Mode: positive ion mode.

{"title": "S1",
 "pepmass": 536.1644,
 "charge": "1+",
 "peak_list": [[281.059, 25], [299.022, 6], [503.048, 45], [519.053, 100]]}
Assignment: Reads as siloxane background ion. A better scan would help confirm this. Eluted at 1119 s.

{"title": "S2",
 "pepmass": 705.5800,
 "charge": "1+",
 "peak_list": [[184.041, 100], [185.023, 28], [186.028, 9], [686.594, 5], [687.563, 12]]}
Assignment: Tentative composition C40H82O7P+. A better scan would help confirm this. Much of the strong signal is not assigned to this ion. Eluted at 1107 s.

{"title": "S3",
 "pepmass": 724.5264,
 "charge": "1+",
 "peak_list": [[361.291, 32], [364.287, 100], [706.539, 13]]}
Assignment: Tentative composition C41H75NO7P+. A better scan would help confirm this. Eluted at 1220 s.

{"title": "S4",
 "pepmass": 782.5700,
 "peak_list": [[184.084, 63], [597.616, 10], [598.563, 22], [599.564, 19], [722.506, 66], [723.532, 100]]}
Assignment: Tentative composition C44H81NO8P+. A better scan would help confirm this. Eluted at 1148 s.

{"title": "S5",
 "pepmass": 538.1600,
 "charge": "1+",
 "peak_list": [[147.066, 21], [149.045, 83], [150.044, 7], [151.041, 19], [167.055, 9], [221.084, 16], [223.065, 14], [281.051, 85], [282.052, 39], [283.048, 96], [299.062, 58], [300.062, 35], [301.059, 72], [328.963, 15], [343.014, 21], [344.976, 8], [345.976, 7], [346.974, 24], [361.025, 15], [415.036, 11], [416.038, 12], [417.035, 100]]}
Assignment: Small ions: 149.045 C5H9O5+, 147.066 C6H11O4+. Eluted at 1119 s.

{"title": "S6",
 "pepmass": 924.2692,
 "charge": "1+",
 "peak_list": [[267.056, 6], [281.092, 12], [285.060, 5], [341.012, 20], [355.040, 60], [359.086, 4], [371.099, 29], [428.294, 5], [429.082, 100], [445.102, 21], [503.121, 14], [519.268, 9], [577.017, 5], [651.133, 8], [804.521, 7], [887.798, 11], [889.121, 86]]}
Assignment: Reads as siloxane background ion. A better scan would help confirm this. Eluted at 1055 s.

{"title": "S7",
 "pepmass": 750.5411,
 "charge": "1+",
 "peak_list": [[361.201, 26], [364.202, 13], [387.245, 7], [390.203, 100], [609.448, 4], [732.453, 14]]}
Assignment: Tentative composition C43H77NO7P+. Class: Glycerophospholipids. A better scan would help confirm this. Eluted at 1226 s.
Peak assignments: 390.203 C18H33NO6P+

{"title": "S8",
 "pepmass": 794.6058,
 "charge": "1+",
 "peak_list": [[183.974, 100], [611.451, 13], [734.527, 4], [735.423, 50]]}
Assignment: Tentative composition C46H85NO7P+. A better scan would help confirm this. Much of the strong signal is not assigned to this ion. Eluted at 1204 s.

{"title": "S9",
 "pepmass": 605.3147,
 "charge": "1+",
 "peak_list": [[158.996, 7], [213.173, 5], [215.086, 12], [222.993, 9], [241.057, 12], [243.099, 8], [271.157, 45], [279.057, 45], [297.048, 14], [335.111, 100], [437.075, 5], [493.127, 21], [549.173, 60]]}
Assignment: Ion formula C33H51O6P2+; adduct and structure open. A better scan would help confirm this. Much of the strong signal is not assigned to this ion. Eluted at 1215 s.

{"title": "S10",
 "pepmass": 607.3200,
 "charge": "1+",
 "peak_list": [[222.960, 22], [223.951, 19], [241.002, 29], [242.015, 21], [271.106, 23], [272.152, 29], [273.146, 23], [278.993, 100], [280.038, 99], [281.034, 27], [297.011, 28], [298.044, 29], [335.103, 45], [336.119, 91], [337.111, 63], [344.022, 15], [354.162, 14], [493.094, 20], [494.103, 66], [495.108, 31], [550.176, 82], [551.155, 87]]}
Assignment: Tentative composition C33H51O6P2+. What was isolated is the M+2 isotope of that ion. Eluted at 1211 s.

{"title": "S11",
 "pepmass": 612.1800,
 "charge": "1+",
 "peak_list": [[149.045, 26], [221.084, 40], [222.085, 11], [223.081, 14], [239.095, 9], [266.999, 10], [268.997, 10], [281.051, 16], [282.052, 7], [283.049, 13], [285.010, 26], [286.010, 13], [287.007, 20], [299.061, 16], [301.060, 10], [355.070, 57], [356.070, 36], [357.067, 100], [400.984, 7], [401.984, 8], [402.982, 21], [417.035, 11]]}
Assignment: Small ions: 149.045 C5H9O5+. Eluted at 1228 s.

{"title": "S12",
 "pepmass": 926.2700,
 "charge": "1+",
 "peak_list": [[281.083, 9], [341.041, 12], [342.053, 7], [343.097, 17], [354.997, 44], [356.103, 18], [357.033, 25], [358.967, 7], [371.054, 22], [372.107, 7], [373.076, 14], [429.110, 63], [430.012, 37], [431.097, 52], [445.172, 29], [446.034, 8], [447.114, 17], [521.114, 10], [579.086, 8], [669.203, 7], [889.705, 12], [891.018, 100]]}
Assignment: Reads as siloxane background ion. A better scan would help confirm this. Eluted at 1058 s.

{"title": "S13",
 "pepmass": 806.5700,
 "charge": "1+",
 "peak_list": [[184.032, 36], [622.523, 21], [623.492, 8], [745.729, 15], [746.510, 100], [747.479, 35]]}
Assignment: Tentative composition C46H81NO8P+. A better scan would help confirm this. Eluted at 1069 s.
Peak assignments: 746.510 C43H73NO7P+ (loss of C3H8O)

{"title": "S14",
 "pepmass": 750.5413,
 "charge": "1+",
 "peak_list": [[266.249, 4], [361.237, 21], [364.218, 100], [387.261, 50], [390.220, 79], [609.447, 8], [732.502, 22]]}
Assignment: Tentative composition C43H77NO7P+. A better scan would help confirm this. Eluted at 1217 s.
Peak assignments: 266.249 C17H32NO+; 361.237 C22H33O4+

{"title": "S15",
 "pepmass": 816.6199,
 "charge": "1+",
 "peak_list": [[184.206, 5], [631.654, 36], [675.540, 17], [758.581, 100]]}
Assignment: Tentative composition C44H87N3O8P+. This ion alone may not settle the call. Eluted at 1150 s.
Peak assignments: 184.206 C12H26N+; 758.581 C41H81N3O7P+ (loss of C3H6O)

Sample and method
Source: Homo sapiens
Mass spectrometer: LTQ Velos ETD
Sample: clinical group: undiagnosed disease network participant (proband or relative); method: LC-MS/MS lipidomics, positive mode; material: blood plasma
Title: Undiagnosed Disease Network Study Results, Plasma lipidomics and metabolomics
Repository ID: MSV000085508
